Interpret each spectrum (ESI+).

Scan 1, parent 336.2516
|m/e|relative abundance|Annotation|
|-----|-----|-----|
|56.965|0.023||
|105.070|0.200|C8H9+|
|106.073|0.028||
|138.009|0.024||
|145.875|0.024||
|260.810|0.027||
|304.227|0.119|C19H30NO2+ (CH4O lost)|
|336.251|1.000|C20H34NO3+ (precursor)|
Interpretation: Ion formula probably C20H34NO3+. This scan alone may not settle the call. (p = 0.85). Retention 5.0 min.

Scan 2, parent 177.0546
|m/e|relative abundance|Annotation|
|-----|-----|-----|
|57.063|0.028||
|72.065|0.034||
|96.997|0.035||
|102.055|0.181||
|107.049|0.036||
|119.049|0.083|C8H7O+ (C2H2O2 lost)|
|121.102|0.035||
|135.044|0.047|C8H7O2+ (C2H2O lost)|
|149.023|1.000|C8H5O3+ (C2H4 lost)|
|153.936|0.047||
|159.117|0.038||
|172.951|0.052||
Interpretation: Composition C10H9O3+; not identified further. This scan alone may not settle the call. (p = 0.97). Retention 5.0 min.
Structure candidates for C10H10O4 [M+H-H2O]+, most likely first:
- 24% Monoethyl phthalate, CCOC(=O)c1ccccc1C(=O)O
- 76% none of these

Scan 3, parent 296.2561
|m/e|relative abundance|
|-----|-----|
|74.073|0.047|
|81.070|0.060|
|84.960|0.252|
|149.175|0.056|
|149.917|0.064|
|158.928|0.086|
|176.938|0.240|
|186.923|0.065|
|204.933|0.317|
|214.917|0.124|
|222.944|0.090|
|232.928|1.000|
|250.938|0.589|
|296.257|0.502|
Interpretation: Reads as inorganic or metal-containing ion. (p = 0.80). Retention 5.0 min.

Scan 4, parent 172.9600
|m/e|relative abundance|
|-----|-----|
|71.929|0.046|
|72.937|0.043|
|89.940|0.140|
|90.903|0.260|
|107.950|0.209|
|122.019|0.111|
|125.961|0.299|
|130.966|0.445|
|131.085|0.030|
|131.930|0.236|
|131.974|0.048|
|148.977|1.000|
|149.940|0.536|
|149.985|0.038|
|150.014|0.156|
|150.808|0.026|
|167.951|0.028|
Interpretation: Reads as inorganic or metal-containing ion. (p = 0.80). Retention 5.0 min.

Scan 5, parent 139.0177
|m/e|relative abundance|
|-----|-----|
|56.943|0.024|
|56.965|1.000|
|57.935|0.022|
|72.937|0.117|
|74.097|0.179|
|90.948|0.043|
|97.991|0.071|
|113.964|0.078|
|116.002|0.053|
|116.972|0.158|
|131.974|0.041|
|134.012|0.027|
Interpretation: Reads as inorganic or metal-containing ion. (p = 0.80). Retention 5.1 min.

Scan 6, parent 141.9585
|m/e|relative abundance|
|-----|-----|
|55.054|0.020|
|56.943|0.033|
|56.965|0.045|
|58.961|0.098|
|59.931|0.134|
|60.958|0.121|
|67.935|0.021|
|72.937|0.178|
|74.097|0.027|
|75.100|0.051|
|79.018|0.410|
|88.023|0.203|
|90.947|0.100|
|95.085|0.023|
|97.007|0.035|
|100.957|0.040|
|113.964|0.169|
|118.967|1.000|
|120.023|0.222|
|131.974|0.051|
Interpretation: Reads as inorganic or metal-containing ion. (p = 0.80). Retention 5.1 min.

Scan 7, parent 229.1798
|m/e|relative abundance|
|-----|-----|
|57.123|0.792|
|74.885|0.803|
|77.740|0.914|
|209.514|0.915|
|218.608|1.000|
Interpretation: Ion formula probably C13H25O3+. This scan alone may not settle the call. Retention 5.1 min.

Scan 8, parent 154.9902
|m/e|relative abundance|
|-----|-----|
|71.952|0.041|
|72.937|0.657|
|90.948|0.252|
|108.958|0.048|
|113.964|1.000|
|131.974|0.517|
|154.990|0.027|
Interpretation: Reads as inorganic or metal-containing ion. (p = 0.80). Retention 5.1 min.

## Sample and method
Sample origin: Homo sapiens
MS platform: Q Exactive
Sampling clock time: 17:20
Time: Visit1
Material: blood plasma
Method: C18 positive mode Q Exactive
Extract: methanol-water (4:1)
Clinical group: sleep deprivation
Study: ONR Primary - Human-Plasma
